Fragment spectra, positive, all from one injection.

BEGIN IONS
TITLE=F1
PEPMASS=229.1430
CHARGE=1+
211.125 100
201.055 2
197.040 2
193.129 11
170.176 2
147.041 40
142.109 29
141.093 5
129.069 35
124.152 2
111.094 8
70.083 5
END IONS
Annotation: Best ion formula, uncertain: C12H21O4+. This scan alone may not settle the call. Some main peaks are unassigned, so the spectrum may be mixed. RT = 226 s

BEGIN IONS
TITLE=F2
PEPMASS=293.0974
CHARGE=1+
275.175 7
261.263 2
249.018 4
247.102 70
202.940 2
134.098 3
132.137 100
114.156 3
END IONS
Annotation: Best ion formula, uncertain: C10H17N2O8+. Another ion of the same compound would help confirm this. Some main peaks are unassigned, so the spectrum may be mixed. RT = 238 s

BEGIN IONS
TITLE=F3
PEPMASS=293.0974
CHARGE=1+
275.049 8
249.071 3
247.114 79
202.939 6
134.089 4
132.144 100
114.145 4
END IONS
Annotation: Likely metal adduct ion. This scan alone may not settle the call. Estimated probability 0.81. RT = 228 s

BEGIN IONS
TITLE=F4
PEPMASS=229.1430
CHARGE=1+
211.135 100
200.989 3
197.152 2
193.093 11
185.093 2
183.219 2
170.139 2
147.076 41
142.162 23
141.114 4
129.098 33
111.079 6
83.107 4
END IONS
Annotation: Best ion formula, uncertain: C12H21O4+. This scan alone may not settle the call. Some main peaks are unassigned, so the spectrum may be mixed. RT = 236 s

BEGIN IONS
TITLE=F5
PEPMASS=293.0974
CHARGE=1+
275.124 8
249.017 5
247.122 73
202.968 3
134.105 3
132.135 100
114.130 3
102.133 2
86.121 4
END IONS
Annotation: Best ion formula, uncertain: C10H17N2O8+. Another ion of the same compound would help confirm this. Some main peaks are unassigned, so the spectrum may be mixed. RT = 233 s

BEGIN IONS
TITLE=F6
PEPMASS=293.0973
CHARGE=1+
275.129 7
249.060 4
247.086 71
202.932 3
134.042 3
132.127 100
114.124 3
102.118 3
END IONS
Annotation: Best ion formula, uncertain: C10H17N2O8+. Another ion of the same compound would help confirm this. RT = 234 s

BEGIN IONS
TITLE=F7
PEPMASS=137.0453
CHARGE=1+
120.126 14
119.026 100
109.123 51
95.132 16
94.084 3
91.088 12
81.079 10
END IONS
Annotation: Best ion formula, uncertain: C5H5N4O+. This scan alone may not settle the call. Some main peaks are unassigned, so the spectrum may be mixed. RT = 235 s

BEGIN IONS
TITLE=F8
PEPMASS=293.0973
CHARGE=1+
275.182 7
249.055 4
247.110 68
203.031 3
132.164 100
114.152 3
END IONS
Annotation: Likely metal adduct ion. Estimated probability 0.81. RT = 237 s

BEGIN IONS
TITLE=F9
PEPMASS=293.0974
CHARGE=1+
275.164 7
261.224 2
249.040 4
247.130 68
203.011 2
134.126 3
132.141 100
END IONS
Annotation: Best ion formula, uncertain: C10H17N2O8+. Another ion of the same compound would help confirm this. Some main peaks are unassigned, so the spectrum may be mixed. RT = 235 s

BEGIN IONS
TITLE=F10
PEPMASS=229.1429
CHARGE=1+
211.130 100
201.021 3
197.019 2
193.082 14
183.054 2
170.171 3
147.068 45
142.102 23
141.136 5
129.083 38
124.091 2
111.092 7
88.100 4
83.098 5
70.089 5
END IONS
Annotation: Best ion formula, uncertain: C12H21O4+. This scan alone may not settle the call. Some main peaks are unassigned, so the spectrum may be mixed. RT = 238 s

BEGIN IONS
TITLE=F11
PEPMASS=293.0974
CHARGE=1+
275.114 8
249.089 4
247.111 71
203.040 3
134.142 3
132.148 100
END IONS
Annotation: Likely metal adduct ion. This scan alone may not settle the call. Estimated probability 0.81. RT = 232 s

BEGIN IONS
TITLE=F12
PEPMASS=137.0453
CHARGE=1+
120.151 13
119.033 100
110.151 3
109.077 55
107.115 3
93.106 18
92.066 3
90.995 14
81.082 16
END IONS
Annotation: Best ion formula, uncertain: C4H9O5+. This scan alone may not settle the call. Some main peaks are unassigned, so the spectrum may be mixed. RT = 230 s

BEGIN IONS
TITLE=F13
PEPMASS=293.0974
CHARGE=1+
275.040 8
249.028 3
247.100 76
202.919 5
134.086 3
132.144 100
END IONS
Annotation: Best ion formula, uncertain: C10H17N2O8+. Another ion of the same compound would help confirm this. Some main peaks are unassigned, so the spectrum may be mixed. RT = 229 s

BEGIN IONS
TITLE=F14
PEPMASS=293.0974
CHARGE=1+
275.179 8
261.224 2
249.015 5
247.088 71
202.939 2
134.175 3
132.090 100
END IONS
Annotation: Tentatively EDTA, O=C(O)CN(CCN(CC(=O)O)CC(=O)O)CC(=O)O (C10H16N2O8, [M+H]+). Another ion of the same compound would help confirm this. Estimated probability 0.67. RT = 236 s

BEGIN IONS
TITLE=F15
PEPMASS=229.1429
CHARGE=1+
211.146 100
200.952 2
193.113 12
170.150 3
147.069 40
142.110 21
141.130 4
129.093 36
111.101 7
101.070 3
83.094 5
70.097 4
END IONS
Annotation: Composition C12H21O4+; not identified further. This scan alone may not settle the call. Some main peaks are unassigned, so the spectrum may be mixed. RT = 237 s

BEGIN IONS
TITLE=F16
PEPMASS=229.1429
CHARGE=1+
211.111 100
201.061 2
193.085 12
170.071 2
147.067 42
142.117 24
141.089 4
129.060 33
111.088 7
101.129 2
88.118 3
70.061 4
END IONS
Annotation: Composition C12H21O4+; not identified further. This scan alone may not settle the call. Some main peaks are unassigned, so the spectrum may be mixed. RT = 239 s

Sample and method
Organism or sample type: Homo sapiens
Acquired on: LTQ Orbitrap Velos (Thermo Scientific)
Study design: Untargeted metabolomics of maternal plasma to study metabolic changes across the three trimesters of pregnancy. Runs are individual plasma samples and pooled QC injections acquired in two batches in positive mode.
Sample metadata: material: maternal plasma
Title: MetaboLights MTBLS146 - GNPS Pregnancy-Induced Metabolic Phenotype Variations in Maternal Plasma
